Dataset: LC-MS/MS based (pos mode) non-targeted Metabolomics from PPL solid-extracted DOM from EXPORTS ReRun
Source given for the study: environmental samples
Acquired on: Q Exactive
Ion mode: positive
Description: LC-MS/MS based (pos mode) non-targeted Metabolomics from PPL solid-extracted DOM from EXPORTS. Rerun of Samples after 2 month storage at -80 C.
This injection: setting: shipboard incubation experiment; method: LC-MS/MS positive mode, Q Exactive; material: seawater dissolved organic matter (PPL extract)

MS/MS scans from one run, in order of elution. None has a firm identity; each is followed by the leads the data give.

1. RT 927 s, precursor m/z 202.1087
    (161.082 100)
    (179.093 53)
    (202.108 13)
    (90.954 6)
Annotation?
Ion formula probably C10H12N5+.

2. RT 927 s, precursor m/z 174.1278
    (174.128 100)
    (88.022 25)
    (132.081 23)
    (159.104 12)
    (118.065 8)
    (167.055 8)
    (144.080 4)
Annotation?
Neutral losses: C3H6 to 132.081, C4H8 to 118.065. C12H16N+; most likely C12H15N as [M+H]+. No structure assigned. This scan alone may not settle the call.
Candidates for C12H15N [M+H]+, with the chance of each: 2,2,4-Trimethyl-1,2-dihydroquinoline, CC1=CC(C)(C)Nc2ccccc21: 0.21 | something else: 0.79

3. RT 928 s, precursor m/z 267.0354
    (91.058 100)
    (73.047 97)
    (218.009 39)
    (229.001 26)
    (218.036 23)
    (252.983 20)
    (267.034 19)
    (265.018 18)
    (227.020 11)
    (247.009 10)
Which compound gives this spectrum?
Probably not a sample metabolite as such: iron adduct ion, FeC8H19O4S+. This scan alone may not settle the call.

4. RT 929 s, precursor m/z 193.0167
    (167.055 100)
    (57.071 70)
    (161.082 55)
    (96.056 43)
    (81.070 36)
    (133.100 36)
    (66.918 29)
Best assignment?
Reads as siloxane background ion. This scan alone may not settle the call.

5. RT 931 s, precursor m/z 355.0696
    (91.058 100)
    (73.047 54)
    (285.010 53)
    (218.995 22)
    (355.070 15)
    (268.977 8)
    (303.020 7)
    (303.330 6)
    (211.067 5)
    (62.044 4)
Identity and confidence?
Reads as siloxane background ion.

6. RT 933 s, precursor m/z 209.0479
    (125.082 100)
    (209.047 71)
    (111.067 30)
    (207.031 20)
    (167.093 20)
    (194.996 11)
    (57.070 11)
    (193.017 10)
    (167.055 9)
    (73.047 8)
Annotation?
Low-mass fragments fit 111.067 C4H7N4+, 57.070 C4H9+. No formula scored well. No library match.

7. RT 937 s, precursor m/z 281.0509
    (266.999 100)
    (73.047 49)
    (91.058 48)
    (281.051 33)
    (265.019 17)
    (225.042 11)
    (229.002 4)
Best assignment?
Reads as siloxane background ion.

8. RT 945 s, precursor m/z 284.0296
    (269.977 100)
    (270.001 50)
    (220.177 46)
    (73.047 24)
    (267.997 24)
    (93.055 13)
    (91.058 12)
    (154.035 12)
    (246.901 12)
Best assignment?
Reads as inorganic or metal-containing ion. This scan alone may not settle the call.
